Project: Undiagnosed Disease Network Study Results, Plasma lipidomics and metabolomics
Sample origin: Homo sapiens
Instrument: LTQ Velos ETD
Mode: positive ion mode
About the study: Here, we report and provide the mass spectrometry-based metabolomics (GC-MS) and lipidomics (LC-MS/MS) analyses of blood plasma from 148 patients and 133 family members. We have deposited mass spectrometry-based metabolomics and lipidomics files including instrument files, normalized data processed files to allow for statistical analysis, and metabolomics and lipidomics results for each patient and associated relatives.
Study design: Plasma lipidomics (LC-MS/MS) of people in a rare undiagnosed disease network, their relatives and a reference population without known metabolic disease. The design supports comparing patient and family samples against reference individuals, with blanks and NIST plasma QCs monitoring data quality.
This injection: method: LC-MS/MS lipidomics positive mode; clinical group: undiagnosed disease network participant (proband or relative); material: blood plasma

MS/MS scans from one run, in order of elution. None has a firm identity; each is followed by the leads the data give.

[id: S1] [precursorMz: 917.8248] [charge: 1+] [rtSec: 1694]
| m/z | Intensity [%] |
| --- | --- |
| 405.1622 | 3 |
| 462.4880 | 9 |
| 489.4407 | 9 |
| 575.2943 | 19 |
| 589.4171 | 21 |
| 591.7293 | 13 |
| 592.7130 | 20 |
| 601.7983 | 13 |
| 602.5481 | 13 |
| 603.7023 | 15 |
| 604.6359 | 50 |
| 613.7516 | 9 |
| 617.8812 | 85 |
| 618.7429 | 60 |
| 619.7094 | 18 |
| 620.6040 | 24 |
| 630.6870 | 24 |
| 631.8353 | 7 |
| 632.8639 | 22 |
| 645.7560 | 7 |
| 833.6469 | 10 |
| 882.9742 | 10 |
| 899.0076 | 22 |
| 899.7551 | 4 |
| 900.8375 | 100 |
The ion is C57H109N2O6+. This ion alone may not settle the call.

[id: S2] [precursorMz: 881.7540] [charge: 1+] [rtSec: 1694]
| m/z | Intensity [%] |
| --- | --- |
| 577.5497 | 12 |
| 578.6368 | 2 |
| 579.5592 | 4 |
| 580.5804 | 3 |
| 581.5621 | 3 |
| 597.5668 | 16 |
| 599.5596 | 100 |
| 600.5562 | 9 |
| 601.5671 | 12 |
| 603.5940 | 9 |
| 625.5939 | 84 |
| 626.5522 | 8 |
C55H102NaO6+; most likely C55H102O6 as [M+Na]+. No structure assigned. Class: Glycerolipids. This scan alone may not settle the call. (p = 0.90).
Assigned peaks: 599.5596 C37H75O5+; 625.5939 C43H77O2+

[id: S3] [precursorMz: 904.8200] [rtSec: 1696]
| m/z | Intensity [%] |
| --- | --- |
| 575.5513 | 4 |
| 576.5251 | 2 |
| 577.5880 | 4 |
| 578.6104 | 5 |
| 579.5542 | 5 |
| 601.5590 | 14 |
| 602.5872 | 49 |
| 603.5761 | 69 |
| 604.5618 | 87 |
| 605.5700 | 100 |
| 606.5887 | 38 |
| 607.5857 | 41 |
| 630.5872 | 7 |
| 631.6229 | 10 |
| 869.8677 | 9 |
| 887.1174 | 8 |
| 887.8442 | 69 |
Ion formula probably C57H108NO6+. The selected precursor is its M+2 isotope peak.

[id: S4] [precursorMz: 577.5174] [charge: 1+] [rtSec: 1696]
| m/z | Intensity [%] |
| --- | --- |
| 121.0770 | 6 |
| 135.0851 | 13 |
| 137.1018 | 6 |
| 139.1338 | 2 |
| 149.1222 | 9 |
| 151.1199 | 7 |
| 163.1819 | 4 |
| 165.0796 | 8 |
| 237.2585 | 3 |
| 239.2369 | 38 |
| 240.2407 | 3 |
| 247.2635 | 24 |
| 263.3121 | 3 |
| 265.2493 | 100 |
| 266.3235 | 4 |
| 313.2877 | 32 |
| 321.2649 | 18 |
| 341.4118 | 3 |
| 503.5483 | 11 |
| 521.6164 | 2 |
Ion formula probably C37H69O4+.

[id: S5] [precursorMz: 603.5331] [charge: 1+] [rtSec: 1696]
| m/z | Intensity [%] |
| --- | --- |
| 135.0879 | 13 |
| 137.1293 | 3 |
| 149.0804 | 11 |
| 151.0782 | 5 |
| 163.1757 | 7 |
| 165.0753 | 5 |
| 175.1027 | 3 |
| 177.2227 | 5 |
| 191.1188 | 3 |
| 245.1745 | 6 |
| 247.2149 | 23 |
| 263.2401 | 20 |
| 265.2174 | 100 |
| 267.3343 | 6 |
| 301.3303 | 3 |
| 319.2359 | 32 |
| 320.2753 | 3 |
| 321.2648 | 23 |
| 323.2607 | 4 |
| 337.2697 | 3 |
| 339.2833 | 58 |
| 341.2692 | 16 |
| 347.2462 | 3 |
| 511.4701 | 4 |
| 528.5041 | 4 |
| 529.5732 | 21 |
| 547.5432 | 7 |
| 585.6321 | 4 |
Ion formula probably C39H71O4+.

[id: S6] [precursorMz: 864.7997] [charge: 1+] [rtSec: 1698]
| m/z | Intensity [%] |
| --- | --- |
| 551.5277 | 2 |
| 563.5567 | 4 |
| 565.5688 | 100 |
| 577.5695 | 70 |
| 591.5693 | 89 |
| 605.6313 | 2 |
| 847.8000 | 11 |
The ion is C54H106NO6+. This scan alone may not settle the call.

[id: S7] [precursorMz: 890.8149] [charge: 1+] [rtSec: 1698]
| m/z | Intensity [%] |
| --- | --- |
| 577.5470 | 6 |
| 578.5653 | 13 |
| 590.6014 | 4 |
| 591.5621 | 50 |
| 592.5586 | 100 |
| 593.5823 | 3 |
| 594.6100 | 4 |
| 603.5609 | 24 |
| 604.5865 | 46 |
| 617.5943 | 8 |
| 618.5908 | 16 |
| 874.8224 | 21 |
Ion formula probably C56H108NO6+.

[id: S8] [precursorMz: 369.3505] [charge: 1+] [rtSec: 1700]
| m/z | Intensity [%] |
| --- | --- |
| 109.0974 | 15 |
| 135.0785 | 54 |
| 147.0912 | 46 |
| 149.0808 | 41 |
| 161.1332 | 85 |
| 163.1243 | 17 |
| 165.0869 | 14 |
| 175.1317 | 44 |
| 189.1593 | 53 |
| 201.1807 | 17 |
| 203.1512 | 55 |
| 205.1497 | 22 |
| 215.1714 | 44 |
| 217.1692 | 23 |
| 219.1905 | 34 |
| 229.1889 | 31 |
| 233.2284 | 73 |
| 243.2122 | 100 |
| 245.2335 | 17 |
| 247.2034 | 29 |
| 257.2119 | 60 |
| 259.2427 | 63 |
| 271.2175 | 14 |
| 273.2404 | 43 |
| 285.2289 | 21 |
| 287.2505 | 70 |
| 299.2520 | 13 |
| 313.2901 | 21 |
Ion formula probably C27H45+. This scan alone may not settle the call. Much of the strong signal is not assigned to this ion.

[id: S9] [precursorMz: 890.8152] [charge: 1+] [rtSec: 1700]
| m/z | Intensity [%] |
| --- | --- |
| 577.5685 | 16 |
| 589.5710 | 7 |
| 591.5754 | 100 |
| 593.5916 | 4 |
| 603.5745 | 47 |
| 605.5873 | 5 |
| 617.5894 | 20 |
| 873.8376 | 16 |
The ion is C56H108NO6+. This scan alone may not settle the call.

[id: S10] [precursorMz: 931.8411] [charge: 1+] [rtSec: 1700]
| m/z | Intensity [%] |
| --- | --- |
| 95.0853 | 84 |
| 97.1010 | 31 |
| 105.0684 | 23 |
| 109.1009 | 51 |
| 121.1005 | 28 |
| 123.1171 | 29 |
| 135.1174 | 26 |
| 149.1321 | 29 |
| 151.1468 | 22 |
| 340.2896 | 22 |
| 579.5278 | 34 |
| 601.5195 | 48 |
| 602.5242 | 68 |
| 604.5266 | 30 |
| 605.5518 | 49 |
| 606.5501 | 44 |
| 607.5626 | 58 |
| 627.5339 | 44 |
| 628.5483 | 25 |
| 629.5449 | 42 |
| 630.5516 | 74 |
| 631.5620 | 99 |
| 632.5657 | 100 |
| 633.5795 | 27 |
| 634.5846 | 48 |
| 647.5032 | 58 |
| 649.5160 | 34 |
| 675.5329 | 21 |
Ion formula probably C58H111N2O6+. This ion alone may not settle the call. (p = 0.88).
Assigned peaks: 95.0853 C7H11+; 97.1010 C7H13+; 109.1009 C8H13+; 121.1005 C9H13+; 123.1171 C9H15+; 135.1174 C10H15+; 149.1321 C11H17+; 601.5195 C39H69O4+; 605.5518 C39H73O4+; 628.5483 C37H74NO6+; 629.5449 C36H73N2O6+; 631.5620 C36H75N2O6+; 649.5160 C38H69N2O6+

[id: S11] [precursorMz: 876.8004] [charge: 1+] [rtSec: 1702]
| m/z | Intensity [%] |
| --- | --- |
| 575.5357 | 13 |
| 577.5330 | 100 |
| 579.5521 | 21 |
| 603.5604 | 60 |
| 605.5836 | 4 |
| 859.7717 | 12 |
The ion is C55H106NO6+. This scan alone may not settle the call.

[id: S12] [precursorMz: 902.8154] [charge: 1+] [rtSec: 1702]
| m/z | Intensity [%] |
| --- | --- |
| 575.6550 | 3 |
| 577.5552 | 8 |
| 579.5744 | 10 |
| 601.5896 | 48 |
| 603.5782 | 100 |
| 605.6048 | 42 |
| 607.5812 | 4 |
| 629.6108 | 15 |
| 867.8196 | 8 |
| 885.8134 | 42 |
The ion is C57H108NO6+.

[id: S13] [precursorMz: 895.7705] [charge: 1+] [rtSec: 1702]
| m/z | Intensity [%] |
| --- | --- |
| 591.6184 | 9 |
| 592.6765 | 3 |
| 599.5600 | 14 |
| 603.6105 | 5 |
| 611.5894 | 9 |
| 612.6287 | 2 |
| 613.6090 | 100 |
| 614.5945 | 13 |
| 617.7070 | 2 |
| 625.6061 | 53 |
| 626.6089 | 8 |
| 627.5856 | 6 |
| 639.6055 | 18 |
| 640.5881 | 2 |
The ion is C56H104NaO6+. This scan alone may not settle the call.

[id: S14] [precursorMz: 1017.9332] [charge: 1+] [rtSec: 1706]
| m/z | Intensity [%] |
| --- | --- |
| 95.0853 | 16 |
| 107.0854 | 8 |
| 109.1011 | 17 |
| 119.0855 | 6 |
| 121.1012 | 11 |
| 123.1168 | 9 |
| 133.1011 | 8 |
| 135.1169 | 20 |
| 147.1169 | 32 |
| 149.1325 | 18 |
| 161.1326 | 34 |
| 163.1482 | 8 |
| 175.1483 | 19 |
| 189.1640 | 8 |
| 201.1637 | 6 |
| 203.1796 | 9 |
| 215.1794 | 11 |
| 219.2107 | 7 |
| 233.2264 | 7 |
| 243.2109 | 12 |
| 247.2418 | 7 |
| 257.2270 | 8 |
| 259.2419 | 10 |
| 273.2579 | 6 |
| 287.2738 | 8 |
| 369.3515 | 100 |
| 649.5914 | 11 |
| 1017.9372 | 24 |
Fragments with one fitting formula: 163.1482 C12H19+, 161.1326 C12H17+, 149.1325 C11H17+, 147.1169 C11H15+, 135.1169 C10H15+, 133.1011 C10H13+, 123.1168 C9H15+, 121.1012 C9H13+, 119.0855 C9H11+, 109.1011 C8H13+, 107.0854 C8H11+, 95.0853 C7H11+.

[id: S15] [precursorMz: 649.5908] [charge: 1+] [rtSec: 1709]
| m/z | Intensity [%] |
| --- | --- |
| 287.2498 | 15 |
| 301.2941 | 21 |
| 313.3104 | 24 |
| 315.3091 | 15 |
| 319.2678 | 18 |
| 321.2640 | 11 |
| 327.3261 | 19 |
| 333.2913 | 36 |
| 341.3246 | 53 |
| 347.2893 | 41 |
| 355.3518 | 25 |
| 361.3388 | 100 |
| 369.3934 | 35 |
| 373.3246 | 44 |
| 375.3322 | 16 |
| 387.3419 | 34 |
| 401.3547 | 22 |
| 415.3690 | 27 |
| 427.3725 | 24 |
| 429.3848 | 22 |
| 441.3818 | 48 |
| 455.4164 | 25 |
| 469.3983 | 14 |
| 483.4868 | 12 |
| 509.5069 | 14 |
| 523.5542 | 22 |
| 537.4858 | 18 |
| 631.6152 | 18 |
Ion formula probably C45H77O2+. This scan alone may not settle the call. Much of the strong signal is not assigned to this ion.

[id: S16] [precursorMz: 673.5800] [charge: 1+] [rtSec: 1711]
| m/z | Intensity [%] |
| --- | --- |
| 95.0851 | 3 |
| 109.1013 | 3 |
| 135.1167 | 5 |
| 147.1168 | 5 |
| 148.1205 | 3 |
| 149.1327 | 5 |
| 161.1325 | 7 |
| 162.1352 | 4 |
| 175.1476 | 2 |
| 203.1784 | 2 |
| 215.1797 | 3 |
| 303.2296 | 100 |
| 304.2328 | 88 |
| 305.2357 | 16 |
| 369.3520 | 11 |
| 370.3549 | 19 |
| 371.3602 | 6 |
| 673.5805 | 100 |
Ion formula probably C45H76NaO2+. The selected precursor is its M+2 isotope peak.

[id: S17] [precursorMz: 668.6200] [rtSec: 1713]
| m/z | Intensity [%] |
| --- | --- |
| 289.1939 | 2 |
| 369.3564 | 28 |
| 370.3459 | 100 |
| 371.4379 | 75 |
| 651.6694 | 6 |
Ion formula probably C41H82NO5+. This scan alone may not settle the call.

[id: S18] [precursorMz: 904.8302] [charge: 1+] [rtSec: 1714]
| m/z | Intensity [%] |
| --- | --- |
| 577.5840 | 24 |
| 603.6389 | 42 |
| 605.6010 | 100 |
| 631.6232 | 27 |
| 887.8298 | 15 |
Ion formula probably C57H110NO6+.

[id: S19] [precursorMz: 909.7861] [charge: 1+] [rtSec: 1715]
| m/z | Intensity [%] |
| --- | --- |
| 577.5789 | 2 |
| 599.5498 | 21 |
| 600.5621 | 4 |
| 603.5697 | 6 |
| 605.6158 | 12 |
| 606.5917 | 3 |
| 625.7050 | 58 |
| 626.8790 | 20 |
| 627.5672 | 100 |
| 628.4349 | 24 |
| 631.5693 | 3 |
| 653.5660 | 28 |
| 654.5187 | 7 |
The ion is C57H106NaO6+. This ion alone may not settle the call.
